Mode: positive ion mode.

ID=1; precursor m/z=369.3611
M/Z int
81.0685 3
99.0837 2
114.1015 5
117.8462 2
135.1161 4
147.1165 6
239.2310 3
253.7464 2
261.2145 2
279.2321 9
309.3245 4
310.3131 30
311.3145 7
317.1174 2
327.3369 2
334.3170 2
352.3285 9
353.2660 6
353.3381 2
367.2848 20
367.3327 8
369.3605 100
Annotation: [M+H]+ of C21H44N4O; a weak lead is N-[4-(diaminomethylideneamino)butyl]hexadecanamide, CCCCCCCCCCCCCCCC(=O)NCCCCN=C(N)N or something close to it. RT 7.6 min.

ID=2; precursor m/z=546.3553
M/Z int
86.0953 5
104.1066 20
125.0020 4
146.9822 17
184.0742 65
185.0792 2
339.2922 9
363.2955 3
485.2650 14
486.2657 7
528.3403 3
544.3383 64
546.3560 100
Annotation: A weak lead: LPC 20:3, C28H52NO7P, [M+H]+. RT 7.6 min.

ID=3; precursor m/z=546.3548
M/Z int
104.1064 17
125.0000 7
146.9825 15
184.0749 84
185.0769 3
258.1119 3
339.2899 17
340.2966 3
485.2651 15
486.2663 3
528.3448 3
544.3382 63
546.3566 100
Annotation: A weak lead: LPC 20:3, C28H52NO7P, [M+H]+. (p = 0.70). RT 7.6 min.
Fragment ions: m/z 546.3566 C28H53NO7P+ (precursor) | m/z 339.2899 C21H39O3+ | m/z 125.0000 C2H6O4P+ | m/z 104.1064 C5H14NO+

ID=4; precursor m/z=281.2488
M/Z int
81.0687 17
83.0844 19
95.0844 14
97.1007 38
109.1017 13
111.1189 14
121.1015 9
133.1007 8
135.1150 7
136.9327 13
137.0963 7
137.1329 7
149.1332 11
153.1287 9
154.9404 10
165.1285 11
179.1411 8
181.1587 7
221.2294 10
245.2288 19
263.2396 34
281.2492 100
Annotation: Ion C18H33O2+, likely [M+H]+ of C18H32O2; structure open. Likely class: Fatty Acyls. (p = 0.81). RT 7.7 min.
Fragment ions: m/z 281.2492 C18H33O2+ (precursor) | m/z 181.1587 C12H21O+ | m/z 165.1285 C11H17O+ | m/z 153.1287 C10H17O+ | m/z 149.1332 C11H17+ | m/z 137.1329 C10H17+ | m/z 137.0963 C9H13O+ | m/z 133.1007 C10H13+ | m/z 121.1015 C9H13+ | m/z 109.1017 C8H13+ | m/z 97.1007 C7H13+ | m/z 95.0844 C7H11+ | m/z 83.0844 C6H11+ | m/z 81.0687 C6H9+

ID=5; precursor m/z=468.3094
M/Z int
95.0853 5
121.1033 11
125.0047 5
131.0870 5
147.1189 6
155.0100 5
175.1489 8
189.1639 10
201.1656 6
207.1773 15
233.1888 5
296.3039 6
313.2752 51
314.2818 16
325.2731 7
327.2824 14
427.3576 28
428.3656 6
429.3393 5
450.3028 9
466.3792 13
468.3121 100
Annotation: Ion formula probably C22H47NO7P+. This scan alone may not settle the call. (p = 0.85). RT 7.6 min.
Fragment ions: m/z 468.3121 C22H47NO7P+ (precursor) | m/z 325.2731 C20H37O3+ | m/z 313.2752 C19H37O3+ | m/z 233.1888 C16H25O+ | m/z 201.1656 C15H21+ | m/z 189.1639 C14H21+ | m/z 175.1489 C13H19+ | m/z 155.0100 C3H8O5P+ | m/z 131.0870 C10H11+ | m/z 95.0853 C7H11+

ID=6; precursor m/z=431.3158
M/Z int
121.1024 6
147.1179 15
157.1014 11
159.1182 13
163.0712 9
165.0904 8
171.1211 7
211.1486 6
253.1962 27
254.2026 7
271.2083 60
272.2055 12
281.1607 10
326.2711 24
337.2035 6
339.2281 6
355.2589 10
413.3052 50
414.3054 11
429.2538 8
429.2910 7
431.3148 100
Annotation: The ion is C27H43O4+. RT 7.7 min.

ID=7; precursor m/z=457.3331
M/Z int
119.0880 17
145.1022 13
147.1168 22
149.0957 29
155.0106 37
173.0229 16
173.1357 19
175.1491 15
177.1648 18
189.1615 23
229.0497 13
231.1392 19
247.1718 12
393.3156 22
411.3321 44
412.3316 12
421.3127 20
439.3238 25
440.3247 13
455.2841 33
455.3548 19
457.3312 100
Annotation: The ion is C29H45O4+. RT 7.6 min.

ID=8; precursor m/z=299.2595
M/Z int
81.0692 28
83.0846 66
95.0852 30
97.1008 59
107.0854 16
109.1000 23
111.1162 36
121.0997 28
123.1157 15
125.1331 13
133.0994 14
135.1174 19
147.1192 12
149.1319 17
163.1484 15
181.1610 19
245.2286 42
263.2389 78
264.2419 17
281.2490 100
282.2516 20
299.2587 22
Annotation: The ion is C18H35O3+. (p = 1.00). RT 7.7 min.
Fragment ions: m/z 299.2587 C18H35O3+ (precursor) | m/z 281.2490 C18H33O2+ loss of H2O | m/z 263.2389 C18H31O+ loss of 2 H2O | m/z 245.2286 C18H29+ loss of 3 H2O | m/z 163.1484 C12H19+ | m/z 149.1319 C11H17+ | m/z 135.1174 C10H15+ | m/z 125.1331 C9H17+ | m/z 123.1157 C9H15+ | m/z 111.1162 C8H15+ | m/z 109.1000 C8H13+ | m/z 107.0854 C8H11+ | m/z 97.1008 C7H13+ | m/z 95.0852 C7H11+ | m/z 83.0846 C6H11+ | m/z 81.0692 C6H9+

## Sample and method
Organism or sample type: Mus musculus
Acquired on: maXis
Study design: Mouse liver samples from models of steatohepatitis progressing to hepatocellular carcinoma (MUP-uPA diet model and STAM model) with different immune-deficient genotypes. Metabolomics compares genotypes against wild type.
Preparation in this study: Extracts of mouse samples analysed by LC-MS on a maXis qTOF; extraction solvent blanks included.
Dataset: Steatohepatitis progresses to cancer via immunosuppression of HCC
